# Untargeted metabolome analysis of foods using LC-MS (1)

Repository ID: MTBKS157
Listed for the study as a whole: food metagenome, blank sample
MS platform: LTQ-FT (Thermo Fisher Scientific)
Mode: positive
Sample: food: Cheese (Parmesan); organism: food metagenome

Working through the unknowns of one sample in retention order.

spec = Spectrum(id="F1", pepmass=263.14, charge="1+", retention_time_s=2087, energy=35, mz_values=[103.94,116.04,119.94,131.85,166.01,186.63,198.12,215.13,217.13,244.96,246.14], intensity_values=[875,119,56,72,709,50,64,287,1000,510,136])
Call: Ion formula probably C14H19N2O3+. The call may need more than this one scan.

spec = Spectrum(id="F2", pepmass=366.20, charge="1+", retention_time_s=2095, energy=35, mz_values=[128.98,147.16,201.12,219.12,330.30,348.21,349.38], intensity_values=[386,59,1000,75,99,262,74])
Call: Ion formula probably C18H28N3O5+. The call may need more than this one scan.
Structure candidates for C18H27N3O5 [M+H]+, most likely first: 0.16 Ser-Phe-Leu, CC(C)CC(NC(=O)C(Cc1ccccc1)NC(=O)C(N)CO)C(=O)O; 0.11 Ser-Phe-Ile, CCC(C)C(NC(=O)C(Cc1ccccc1)NC(=O)C(N)CO)C(=O)O; 0.73 not listed

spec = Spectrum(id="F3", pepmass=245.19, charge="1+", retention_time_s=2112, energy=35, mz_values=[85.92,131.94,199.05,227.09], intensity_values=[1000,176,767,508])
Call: Ion formula probably C12H25N2O3+. The call may need more than this one scan.

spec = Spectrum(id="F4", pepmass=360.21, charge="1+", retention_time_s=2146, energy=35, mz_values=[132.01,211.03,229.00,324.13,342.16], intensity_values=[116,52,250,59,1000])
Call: Ion formula probably C16H30N3O6+. The call may need more than this one scan.

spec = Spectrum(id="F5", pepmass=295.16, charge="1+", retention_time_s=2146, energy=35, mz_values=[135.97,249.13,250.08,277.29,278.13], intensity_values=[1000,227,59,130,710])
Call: Ion formula probably C15H23N2O4+. The call may need more than this one scan.

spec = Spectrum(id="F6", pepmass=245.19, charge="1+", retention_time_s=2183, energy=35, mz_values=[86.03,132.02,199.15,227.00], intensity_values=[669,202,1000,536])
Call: Ion formula probably C12H25N2O3+. The call may need more than this one scan.

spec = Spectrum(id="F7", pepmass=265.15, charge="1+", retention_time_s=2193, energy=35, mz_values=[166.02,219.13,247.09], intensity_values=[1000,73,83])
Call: Ion formula probably C14H21N2O3+. The call may need more than this one scan.

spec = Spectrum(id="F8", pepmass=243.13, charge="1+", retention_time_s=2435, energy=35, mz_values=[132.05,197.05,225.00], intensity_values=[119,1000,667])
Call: Ion formula probably C11H19N2O4+. The call may need more than this one scan.

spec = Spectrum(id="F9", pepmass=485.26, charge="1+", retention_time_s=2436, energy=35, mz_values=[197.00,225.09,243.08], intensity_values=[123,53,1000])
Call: Ion formula probably C22H37N4O8+. The call may need more than this one scan.

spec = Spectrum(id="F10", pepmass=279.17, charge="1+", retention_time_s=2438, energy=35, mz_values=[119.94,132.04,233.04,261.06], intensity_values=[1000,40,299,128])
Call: Ion formula probably C15H23N2O3+. The call may need more than this one scan.

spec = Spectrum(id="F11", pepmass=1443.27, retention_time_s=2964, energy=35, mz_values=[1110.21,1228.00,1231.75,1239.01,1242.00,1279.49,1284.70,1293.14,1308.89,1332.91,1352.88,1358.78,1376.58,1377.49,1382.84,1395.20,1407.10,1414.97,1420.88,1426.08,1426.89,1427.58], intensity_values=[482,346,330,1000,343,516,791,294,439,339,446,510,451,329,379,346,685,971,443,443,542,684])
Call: Likely multiply charged ion. This ion alone may not settle the call.

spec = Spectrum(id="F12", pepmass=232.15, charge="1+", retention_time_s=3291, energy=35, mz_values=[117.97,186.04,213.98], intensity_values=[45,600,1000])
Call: Ion formula probably C11H22NO4+. The call may need more than this one scan.

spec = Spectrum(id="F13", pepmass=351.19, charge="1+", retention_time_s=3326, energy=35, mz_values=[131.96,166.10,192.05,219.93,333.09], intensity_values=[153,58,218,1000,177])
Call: Ion formula probably C18H27N2O5+. The call may need more than this one scan.

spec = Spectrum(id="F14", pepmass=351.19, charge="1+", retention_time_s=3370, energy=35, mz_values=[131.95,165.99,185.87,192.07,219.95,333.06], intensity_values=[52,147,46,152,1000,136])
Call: Ion formula probably C18H27N2O5+. The call may need more than this one scan.

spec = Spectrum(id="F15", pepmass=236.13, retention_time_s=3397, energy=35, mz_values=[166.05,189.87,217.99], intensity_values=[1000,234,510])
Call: Ion formula probably C13H18NO3+. The call may need more than this one scan.

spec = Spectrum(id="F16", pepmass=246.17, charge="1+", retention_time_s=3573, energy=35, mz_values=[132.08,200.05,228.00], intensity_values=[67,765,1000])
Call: Ion formula probably C12H24NO4+. The call may need more than this one scan.

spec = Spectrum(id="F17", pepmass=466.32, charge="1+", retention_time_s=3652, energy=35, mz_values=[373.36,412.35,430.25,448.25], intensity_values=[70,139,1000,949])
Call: Ion formula probably C26H44NO6+. The call may need more than this one scan.

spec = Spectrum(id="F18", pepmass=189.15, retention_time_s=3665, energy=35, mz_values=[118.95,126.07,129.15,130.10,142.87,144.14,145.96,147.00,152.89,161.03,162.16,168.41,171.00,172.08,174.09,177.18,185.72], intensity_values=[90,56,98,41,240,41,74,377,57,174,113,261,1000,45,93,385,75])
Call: Ion formula probably C10H21O3+. The call may need more than this one scan.

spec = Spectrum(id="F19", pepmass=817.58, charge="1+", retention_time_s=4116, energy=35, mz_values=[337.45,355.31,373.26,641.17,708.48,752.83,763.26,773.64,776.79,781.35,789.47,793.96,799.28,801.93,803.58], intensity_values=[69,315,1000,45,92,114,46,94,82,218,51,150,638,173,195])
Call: Ion formula probably C48H81O10+. The call may need more than this one scan.

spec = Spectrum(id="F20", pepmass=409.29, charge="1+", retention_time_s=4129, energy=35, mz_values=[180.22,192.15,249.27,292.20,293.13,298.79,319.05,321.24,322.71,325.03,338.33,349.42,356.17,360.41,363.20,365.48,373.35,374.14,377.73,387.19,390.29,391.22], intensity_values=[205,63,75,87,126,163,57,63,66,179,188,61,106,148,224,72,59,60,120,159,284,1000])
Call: Ion formula probably C24H41O5+. This ion alone may not settle the call.

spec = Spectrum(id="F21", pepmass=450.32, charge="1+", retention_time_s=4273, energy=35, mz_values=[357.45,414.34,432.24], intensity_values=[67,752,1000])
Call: Ion formula probably C26H44NO5+. The call may need more than this one scan.

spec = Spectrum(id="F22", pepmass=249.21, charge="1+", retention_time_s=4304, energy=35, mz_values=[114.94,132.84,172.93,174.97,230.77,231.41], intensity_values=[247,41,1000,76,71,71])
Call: Ion formula probably C13H29O4+. The call may need more than this one scan.
